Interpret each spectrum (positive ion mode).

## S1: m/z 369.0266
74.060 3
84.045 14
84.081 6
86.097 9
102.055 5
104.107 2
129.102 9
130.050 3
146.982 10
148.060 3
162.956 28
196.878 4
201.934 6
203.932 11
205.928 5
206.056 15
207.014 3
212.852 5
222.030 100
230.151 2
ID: Small ions: 129.102 C6H13N2O+, 102.055 C4H8NO2+, 86.097 C5H12N+, 84.081 C5H10N+, 84.045 C4H6NO+. RT 15 s.

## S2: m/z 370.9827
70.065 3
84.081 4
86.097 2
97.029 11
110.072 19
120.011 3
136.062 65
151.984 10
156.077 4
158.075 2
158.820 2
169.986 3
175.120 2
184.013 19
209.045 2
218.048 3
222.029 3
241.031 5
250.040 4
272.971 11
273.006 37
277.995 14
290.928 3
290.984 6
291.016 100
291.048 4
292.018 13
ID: Mass differences fit HPO3 to 291.016, H3PO4 to 273.006. Small ions: 136.062 C5H6N5+, 110.072 C5H8N3+, 97.029 C5H5O2+. Possible markers: 136.062 (protonated adenine), 110.072 (histidine immonium). RT 20 s.

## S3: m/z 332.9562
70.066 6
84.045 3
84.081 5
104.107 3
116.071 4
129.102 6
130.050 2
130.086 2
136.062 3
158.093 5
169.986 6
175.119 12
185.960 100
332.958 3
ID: Reads as inorganic or metal-containing ion. This scan alone may not settle the call. RT 18 s.

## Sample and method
Source: Mus musculus
Acquired on: Q Exactive
Sample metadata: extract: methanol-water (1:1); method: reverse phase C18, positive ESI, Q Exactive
Study: ABX 3D Mouse Plates 1-16
Tags: 3DMouse
Repository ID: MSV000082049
